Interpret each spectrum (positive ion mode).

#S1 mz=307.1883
167.107; 1.00 (C10H15O2+)
182.118; 0.76
107.086; 0.61 (C8H11+)
307.189; 0.52 (precursor)
289.179; 0.28 (C18H25O3+)
122.097; 0.28
261.183; 0.24
121.101; 0.14 (C9H13+)
149.096; 0.13 (C10H13O+)
247.175; 0.12
Ion formula probably C18H27O4+. (p = 0.80). tR 3.7 min.

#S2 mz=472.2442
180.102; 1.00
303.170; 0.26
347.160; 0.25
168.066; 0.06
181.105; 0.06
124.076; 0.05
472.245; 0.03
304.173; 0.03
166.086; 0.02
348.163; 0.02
Ranked ion formulas (unconfirmed): C25H34N3O6+ 0.56. The first would be C25H33N3O6 as [M+H]+. If C25H34N3O6+: fragment formulas: 347.160 C18H23N2O5+, 303.170 C17H23N2O3+, 180.102 C10H14NO2+, 168.066 C8H10NO3+, 124.076 C7H10NO+. tR 3.7 min.

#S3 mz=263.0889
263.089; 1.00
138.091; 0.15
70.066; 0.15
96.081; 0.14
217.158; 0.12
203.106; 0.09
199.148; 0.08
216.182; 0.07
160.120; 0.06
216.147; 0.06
Small ions: 96.081 C6H10N+, 70.066 C4H8N+. Possible markers: 70.066 (proline immonium). tR 3.8 min.

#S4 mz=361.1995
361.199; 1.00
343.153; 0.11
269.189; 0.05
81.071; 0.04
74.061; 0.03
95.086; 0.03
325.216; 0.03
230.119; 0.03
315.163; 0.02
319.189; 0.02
Losses from the precursor: C2H2O to 319.189. Small ions: 95.086 C7H11+, 74.061 C3H8NO+. tR 3.8 min.

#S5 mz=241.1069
181.086; 1.00 (C10H13O3+)
121.065; 0.62 (C8H9O+)
147.080; 0.54 (C10H11O+)
133.065; 0.26 (C9H9O+)
135.080; 0.18 (C9H11O+)
107.049; 0.11 (C7H7O+)
185.132; 0.05
157.101; 0.05
145.101; 0.05 (C11H13+)
95.086; 0.05 (C7H11+)
Ion C12H17O5+, likely [M+H]+ of C12H16O5; structure open. (p = 0.90). tR 3.8 min.

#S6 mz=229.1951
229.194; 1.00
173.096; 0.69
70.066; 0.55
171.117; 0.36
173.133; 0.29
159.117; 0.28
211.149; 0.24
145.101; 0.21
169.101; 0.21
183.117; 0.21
Losses from the precursor: C4H8 to 173.133. Small ions: 173.133 C13H17+, 171.117 C13H15+, 159.117 C12H15+, 145.101 C11H13+. tR 3.8 min.

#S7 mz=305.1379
305.138; 1.00 (precursor)
180.102; 0.74
177.055; 0.71 (C10H9O3+)
259.133; 0.16 (C16H19O3+)
189.054; 0.14 (C11H9O3+)
203.070; 0.09 (C12H11O3+)
95.086; 0.07 (C7H11+)
241.123; 0.07 (C16H17O2+)
287.200; 0.07
217.123; 0.07 (C14H17O2+)
Ion C17H21O5+, likely [M+H]+ of C17H20O5; structure open. This scan alone may not settle the call. (p = 0.91). tR 3.8 min.
Ranked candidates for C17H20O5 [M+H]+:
CC1(C(=O)O)CCCC2(C)c3cc(O)c(O)cc3C(=O)CC12 (in silico) (8%)
CC1(C(=O)O)CCCC2(C)c3ccc(O)c(O)c3C(=O)CC12 (in silico) (5%)
none of these (87%)

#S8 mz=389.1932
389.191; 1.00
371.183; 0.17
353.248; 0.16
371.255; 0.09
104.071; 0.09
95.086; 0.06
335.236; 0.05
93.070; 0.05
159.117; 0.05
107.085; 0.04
Losses from the precursor: H2O to 371.183. Small ions: 159.117 C12H15+, 107.085 C8H11+, 104.071 C4H10NO2+, 95.086 C7H11+, 93.070 C7H9+. tR 3.8 min.

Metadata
Sample origin: Rattus norvegicus
Mass spectrometer: Q Exactive
Extract: methanol-water methanol-water (1:1)
Time: time point 2
Strain: Sprague Dawley
Treatment: prebiotic diet (GOS and polydextrose)
Method: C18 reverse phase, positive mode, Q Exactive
Latitude and longitude as deposited: 42.06 N, 87.67 W
Material: feces
Dataset: ONR Primary - Stool and Plasma
Keywords: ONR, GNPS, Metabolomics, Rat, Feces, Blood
